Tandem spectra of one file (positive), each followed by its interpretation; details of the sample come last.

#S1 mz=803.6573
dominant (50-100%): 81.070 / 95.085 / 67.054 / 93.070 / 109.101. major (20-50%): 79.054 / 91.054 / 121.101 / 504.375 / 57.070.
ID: Low-mass fragments fit 109.101 C8H13+, 95.085 C7H11+, 93.070 C7H9+, 91.054 C7H7+, 81.070 C6H9+, 79.054 C6H7+, 67.054 C5H7+, 57.070 C4H9+. No formula scored well. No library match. Energy setting: 27.5.

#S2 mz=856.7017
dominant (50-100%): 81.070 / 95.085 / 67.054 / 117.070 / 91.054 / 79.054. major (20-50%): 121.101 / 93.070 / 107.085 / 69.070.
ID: Best ion formula, uncertain: C53H94NO7+. Energy setting: 27.5.
Peak formulas, by exact mass: m/z 117.070 C9H9+; m/z 107.085 C8H11+; m/z 95.085 C7H11+; m/z 93.070 C7H9+; m/z 91.054 C7H7+; m/z 81.070 C6H9+; m/z 79.054 C6H7+; m/z 69.070 C5H9+; m/z 67.054 C5H7+

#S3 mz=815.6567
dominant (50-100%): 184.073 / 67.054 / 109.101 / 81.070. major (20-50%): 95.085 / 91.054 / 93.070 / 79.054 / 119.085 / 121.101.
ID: Low-mass fragments fit 119.085 C9H11+, 109.101 C8H13+, 95.085 C7H11+, 93.070 C7H9+, 91.054 C7H7+, 81.070 C6H9+, 79.054 C6H7+, 67.054 C5H7+. No formula scored well. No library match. Energy setting: 27.5.

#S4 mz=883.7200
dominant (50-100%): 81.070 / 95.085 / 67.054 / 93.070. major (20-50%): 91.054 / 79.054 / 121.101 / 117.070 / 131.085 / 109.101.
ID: Low-mass fragments fit 131.085 C10H11+, 117.070 C9H9+, 109.101 C8H13+, 95.085 C7H11+, 93.070 C7H9+, 91.054 C7H7+, 81.070 C6H9+, 79.054 C6H7+, 67.054 C5H7+. No formula scored well. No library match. Energy setting: 27.5.

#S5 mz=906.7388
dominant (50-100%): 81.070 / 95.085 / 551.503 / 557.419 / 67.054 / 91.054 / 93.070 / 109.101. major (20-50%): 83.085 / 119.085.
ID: Low-mass fragments fit 119.085 C9H11+, 109.101 C8H13+, 95.085 C7H11+, 93.070 C7H9+, 91.054 C7H7+, 83.085 C6H11+, 81.070 C6H9+, 67.054 C5H7+. No formula scored well. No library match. Energy setting: 27.5.

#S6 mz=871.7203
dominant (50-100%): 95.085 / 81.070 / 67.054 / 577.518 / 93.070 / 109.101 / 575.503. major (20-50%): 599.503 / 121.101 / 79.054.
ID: Low-mass fragments fit 109.101 C8H13+, 95.085 C7H11+, 93.070 C7H9+, 81.070 C6H9+, 79.054 C6H7+, 67.054 C5H7+. No formula scored well. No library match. Energy setting: 27.5.

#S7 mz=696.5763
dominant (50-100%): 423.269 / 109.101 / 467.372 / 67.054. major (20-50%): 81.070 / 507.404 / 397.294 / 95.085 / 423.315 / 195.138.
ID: Composition C41H78NO7+; not identified further. Energy setting: 27.5.
Peak formulas, by exact mass: m/z 507.404 C31H55O5+; m/z 467.372 C28H51O5+; m/z 397.294 C23H41O5+; m/z 195.138 C12H19O2+; m/z 109.101 C8H13+; m/z 95.085 C7H11+; m/z 81.070 C6H9+; m/z 67.054 C5H7+

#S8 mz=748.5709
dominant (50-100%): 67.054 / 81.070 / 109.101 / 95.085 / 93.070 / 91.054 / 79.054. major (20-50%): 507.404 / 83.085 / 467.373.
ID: Candidate ion formulas, none certain: C44H78NO8+, score 0.86. The first would be C44H77NO8 as [M+H]+. Assuming C44H78NO8+: main product ions: 507.404 C31H55O5+, 467.373 C28H51O5+, 109.101 C8H13+, 95.085 C7H11+, 93.070 C7H9+, 91.054 C7H7+, 83.085 C6H11+, 81.070 C6H9+, 79.054 C6H7+, 67.054 C5H7+. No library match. Energy setting: 27.5.

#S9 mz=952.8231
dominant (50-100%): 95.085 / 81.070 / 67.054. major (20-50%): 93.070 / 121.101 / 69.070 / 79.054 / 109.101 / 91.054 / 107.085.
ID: Composition C61H108NO6+; not identified further. What was isolated is the M+2 isotope of that ion. Energy setting: 27.5.

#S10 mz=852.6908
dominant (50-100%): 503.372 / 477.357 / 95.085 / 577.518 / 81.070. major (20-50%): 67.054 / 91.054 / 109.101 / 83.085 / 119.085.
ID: Low-mass fragments fit 119.085 C9H11+, 109.101 C8H13+, 95.085 C7H11+, 91.054 C7H7+, 83.085 C6H11+, 81.070 C6H9+, 67.054 C5H7+. No formula scored well. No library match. Energy setting: 27.5.

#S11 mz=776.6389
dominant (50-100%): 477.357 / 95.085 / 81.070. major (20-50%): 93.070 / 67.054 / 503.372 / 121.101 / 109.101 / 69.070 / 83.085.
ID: Best ion formula, uncertain: C47H86NO7+. Energy setting: 27.5.
Peak formulas, by exact mass: m/z 503.372 C31H51O5+; m/z 477.357 C29H49O5+; m/z 109.101 C8H13+; m/z 95.085 C7H11+; m/z 93.070 C7H9+; m/z 83.085 C6H11+; m/z 81.070 C6H9+; m/z 69.070 C5H9+; m/z 67.054 C5H7+

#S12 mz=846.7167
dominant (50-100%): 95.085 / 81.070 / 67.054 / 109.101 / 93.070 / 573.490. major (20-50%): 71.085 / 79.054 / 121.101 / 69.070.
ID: Low-mass fragments fit 109.101 C8H13+, 95.085 C7H11+, 93.070 C7H9+, 81.070 C6H9+, 79.054 C6H7+, 71.085 C5H11+, 69.070 C5H9+, 67.054 C5H7+. No formula scored well. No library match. Energy setting: 27.5.

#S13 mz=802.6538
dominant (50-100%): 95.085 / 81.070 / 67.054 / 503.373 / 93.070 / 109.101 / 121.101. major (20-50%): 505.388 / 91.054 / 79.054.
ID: Low-mass fragments fit 109.101 C8H13+, 95.085 C7H11+, 93.070 C7H9+, 91.054 C7H7+, 81.070 C6H9+, 79.054 C6H7+, 67.054 C5H7+. No formula scored well. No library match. Energy setting: 27.5.

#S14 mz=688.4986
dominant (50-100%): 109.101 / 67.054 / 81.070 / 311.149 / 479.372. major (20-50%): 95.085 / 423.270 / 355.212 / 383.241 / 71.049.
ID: Best ion formula, uncertain: C37H70NO10+. Energy setting: 27.5.
Peak formulas, by exact mass: m/z 479.372 C29H51O5+; m/z 383.241 C21H35O6+; m/z 355.212 C19H31O6+; m/z 311.149 C16H23O6+; m/z 109.101 C8H13+; m/z 95.085 C7H11+; m/z 81.070 C6H9+; m/z 71.049 C4H7O+; m/z 67.054 C5H7+

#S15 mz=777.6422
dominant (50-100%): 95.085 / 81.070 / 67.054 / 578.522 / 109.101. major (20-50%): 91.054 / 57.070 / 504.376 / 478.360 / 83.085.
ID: Best ion formula, uncertain: C47H86NO7+. Energy setting: 27.5.

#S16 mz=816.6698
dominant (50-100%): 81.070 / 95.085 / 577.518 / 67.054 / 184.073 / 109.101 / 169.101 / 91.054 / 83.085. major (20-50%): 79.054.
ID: Low-mass fragments fit 169.101 C13H13+, 109.101 C8H13+, 95.085 C7H11+, 91.054 C7H7+, 83.085 C6H11+, 81.070 C6H9+, 79.054 C6H7+, 67.054 C5H7+. No formula scored well. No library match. Energy setting: 27.5.

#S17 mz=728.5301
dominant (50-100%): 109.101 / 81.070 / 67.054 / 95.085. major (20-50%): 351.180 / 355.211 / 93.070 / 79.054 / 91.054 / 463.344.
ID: Candidate ion formulas, none certain: C40H74NO10+, score 0.87. Assuming C40H74NO10+: fragment formulas: 355.211 C19H31O6+, 351.180 C19H27O6+, 109.101 C8H13+, 95.085 C7H11+, 93.070 C7H9+, 91.054 C7H7+, 81.070 C6H9+, 79.054 C6H7+, 67.054 C5H7+. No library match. Energy setting: 27.5.

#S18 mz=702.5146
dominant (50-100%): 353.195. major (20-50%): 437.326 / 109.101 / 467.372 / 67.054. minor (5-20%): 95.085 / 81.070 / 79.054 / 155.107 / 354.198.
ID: Candidate ion formulas, none certain: C38H72NO10+, score 0.76. Assuming C38H72NO10+: main product ions: 467.372 C28H51O5+, 437.326 C26H45O5+, 353.195 C19H29O6+, 155.107 C9H15O2+, 109.101 C8H13+, 95.085 C7H11+, 81.070 C6H9+, 79.054 C6H7+, 67.054 C5H7+. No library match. Energy setting: 27.5.

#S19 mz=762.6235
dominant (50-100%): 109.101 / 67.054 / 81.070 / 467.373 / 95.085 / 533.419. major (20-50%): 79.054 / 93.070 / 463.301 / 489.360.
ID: Low-mass fragments fit 109.101 C8H13+, 95.085 C7H11+, 93.070 C7H9+, 81.070 C6H9+, 79.054 C6H7+, 67.054 C5H7+. No formula scored well. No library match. Energy setting: 27.5.

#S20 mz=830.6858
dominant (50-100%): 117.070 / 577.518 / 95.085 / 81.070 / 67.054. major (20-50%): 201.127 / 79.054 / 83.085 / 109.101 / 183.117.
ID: [M+NH4]+ of C51H88O7; a weak lead is 16:0-Glc-Stigmasterol, CCCCCCCCCCCCCCCC(=O)OCC1OC(OC2CCC3(C)C(=CCC4C3CCC3(C)C(C(C)C=CC(CC)C(C)C)CCC43)C2)C(O)C(O)C1O or something close to it. The call may need more than this one scan. Energy setting: 27.5.
Chance of each structure for C51H88O7 [M+NH4]+: 0.32 16:0-Glc-Stigmasterol, CCCCCCCCCCCCCCCC(=O)OCC1OC(OC2CCC3(C)C(=CCC4C3CCC3(C)C(C(C)C=CC(CC)C(C)C)CCC43)C2)C(O)C(O)C1O; 0.05 CCCCCCCCCCCCCCCCC(=O)OCC1OC(OC2CCC3(C)C(=CCC4C3CCC3(C)C(C(C)C=CC(C)C(C)C)CCC43)C2)C(O)C(O)C1O; 0.63 something else
Peak formulas, by exact mass: m/z 577.518 C37H69O4+; m/z 201.127 C14H17O+; m/z 183.117 C14H15+; m/z 117.070 C9H9+; m/z 109.101 C8H13+; m/z 95.085 C7H11+; m/z 83.085 C6H11+; m/z 81.070 C6H9+; m/z 79.054 C6H7+; m/z 67.054 C5H7+

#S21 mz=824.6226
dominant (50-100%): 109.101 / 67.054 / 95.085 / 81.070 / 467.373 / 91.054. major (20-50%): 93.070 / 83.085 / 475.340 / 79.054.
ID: Low-mass fragments fit 109.101 C8H13+, 95.085 C7H11+, 93.070 C7H9+, 91.054 C7H7+, 83.085 C6H11+, 81.070 C6H9+, 79.054 C6H7+, 67.054 C5H7+. No formula scored well. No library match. Energy setting: 27.5.

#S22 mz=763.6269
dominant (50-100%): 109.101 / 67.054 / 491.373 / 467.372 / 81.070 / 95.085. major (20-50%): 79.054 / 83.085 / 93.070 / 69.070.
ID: Low-mass fragments fit 109.101 C8H13+, 95.085 C7H11+, 93.070 C7H9+, 83.085 C6H11+, 81.070 C6H9+, 79.054 C6H7+, 69.070 C5H9+, 67.054 C5H7+. No formula scored well. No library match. Energy setting: 27.5.

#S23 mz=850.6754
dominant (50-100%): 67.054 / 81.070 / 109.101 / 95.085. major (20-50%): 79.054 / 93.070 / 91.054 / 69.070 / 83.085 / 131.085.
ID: Low-mass fragments fit 131.085 C10H11+, 109.101 C8H13+, 95.085 C7H11+, 93.070 C7H9+, 91.054 C7H7+, 83.085 C6H11+, 81.070 C6H9+, 79.054 C6H7+, 69.070 C5H9+, 67.054 C5H7+. No formula scored well. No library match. Energy setting: 27.5.

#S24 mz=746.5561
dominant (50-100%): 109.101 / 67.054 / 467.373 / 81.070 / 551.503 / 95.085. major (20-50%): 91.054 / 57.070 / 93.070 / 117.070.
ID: Candidate ion formulas, none certain: C44H76NO8+, score 0.88. The first would be C44H75NO8 as [M+H]+. Assuming C44H76NO8+: fragments: 551.503 C35H67O4+, 467.373 C28H51O5+, 117.070 C9H9+, 109.101 C8H13+, 95.085 C7H11+, 93.070 C7H9+, 91.054 C7H7+, 81.070 C6H9+, 67.054 C5H7+, 57.070 C4H9+. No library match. Energy setting: 27.5.

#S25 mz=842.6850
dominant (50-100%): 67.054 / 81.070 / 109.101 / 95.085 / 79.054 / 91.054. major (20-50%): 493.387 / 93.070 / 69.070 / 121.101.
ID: C52H92NO7+; most likely C52H88O7 as [M+NH4]+. No structure assigned. Energy setting: 27.5.
Peak formulas, by exact mass: m/z 493.387 C30H53O5+; m/z 109.101 C8H13+; m/z 95.085 C7H11+; m/z 93.070 C7H9+; m/z 91.054 C7H7+; m/z 81.070 C6H9+; m/z 79.054 C6H7+; m/z 69.070 C5H9+; m/z 67.054 C5H7+

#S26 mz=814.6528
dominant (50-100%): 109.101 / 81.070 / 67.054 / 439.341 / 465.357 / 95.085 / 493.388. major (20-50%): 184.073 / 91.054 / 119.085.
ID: Low-mass fragments fit 119.085 C9H11+, 109.101 C8H13+, 95.085 C7H11+, 91.054 C7H7+, 81.070 C6H9+, 67.054 C5H7+. No formula scored well. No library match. Energy setting: 27.5.

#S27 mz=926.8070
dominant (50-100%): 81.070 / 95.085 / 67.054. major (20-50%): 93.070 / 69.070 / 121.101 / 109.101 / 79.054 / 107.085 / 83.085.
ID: Best ion formula, uncertain: C59H106NO6+. Energy setting: 27.5.

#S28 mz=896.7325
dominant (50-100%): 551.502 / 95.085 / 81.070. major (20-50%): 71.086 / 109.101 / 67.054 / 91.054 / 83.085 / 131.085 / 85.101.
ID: Low-mass fragments fit 131.085 C10H11+, 109.101 C8H13+, 95.085 C7H11+, 91.054 C7H7+, 85.101 C6H13+, 83.085 C6H11+, 81.070 C6H9+, 71.086 C5H11+, 67.054 C5H7+. No formula scored well. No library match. Energy setting: 27.5.

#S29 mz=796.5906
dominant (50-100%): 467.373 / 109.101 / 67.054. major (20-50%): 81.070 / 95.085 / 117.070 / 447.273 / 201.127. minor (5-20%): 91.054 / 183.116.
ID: Low-mass fragments fit 117.070 C9H9+, 109.101 C8H13+, 95.085 C7H11+, 91.054 C7H7+, 81.070 C6H9+, 67.054 C5H7+. No formula scored well. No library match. Energy setting: 27.5.

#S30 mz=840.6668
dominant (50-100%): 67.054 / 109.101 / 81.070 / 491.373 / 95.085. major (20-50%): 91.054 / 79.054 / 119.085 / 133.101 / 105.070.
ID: Low-mass fragments fit 133.101 C10H13+, 119.085 C9H11+, 109.101 C8H13+, 105.070 C8H9+, 95.085 C7H11+, 91.054 C7H7+, 81.070 C6H9+, 79.054 C6H7+, 67.054 C5H7+. No formula scored well. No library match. Energy setting: 27.5.

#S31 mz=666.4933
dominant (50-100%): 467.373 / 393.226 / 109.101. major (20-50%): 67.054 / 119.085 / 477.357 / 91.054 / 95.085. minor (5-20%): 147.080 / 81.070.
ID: C38H68NO8+; most likely C38H64O8 as [M+NH4]+. No structure assigned. Energy setting: 27.5.
Peak formulas, by exact mass: m/z 477.357 C29H49O5+; m/z 467.373 C28H51O5+; m/z 393.226 C22H33O6+; m/z 147.080 C10H11O+; m/z 119.085 C9H11+; m/z 109.101 C8H13+; m/z 95.085 C7H11+; m/z 91.054 C7H7+; m/z 81.070 C6H9+; m/z 67.054 C5H7+

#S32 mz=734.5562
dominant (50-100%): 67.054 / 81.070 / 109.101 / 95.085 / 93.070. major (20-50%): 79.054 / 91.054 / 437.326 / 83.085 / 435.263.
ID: Candidate ion formulas, none certain: C43H76NO8+, score 0.90. The first would be C43H75NO8 as [M+H]+. Assuming C43H76NO8+: fragments: 437.326 C26H45O5+, 109.101 C8H13+, 95.085 C7H11+, 93.070 C7H9+, 91.054 C7H7+, 83.085 C6H11+, 81.070 C6H9+, 79.054 C6H7+, 67.054 C5H7+. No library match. Energy setting: 27.5.

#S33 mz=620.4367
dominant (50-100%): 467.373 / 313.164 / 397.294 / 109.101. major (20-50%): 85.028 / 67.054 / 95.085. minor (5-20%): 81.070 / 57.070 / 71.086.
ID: Best ion formula, uncertain: C32H62NO10+. The call may need more than this one scan. Energy setting: 27.5.
Chance of each structure for C32H58O10 [M+NH4]+: 0.22 Igepal CA, CC(C)(C)CC(C)(C)c1ccc(OCCOCCOCCOCCOCCOCCOCCOCCOCCO)cc1; 0.11 CCCCCCCCc1ccc(OCCOCCOCCOCCOCCOCCOCCOCCOCCO)cc1; 0.67 something else
Peak formulas, by exact mass: m/z 467.373 C28H51O5+; m/z 397.294 C23H41O5+; m/z 313.164 C16H25O6+; m/z 109.101 C8H13+; m/z 95.085 C7H11+; m/z 85.028 C4H5O2+; m/z 81.070 C6H9+; m/z 71.086 C5H11+; m/z 67.054 C5H7+; m/z 57.070 C4H9+

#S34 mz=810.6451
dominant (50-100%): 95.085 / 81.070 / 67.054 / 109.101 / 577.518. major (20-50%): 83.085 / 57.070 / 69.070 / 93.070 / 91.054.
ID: Low-mass fragments fit 109.101 C8H13+, 95.085 C7H11+, 93.070 C7H9+, 91.054 C7H7+, 83.085 C6H11+, 81.070 C6H9+, 69.070 C5H9+, 67.054 C5H7+, 57.070 C4H9+. No formula scored well. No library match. Energy setting: 27.5.
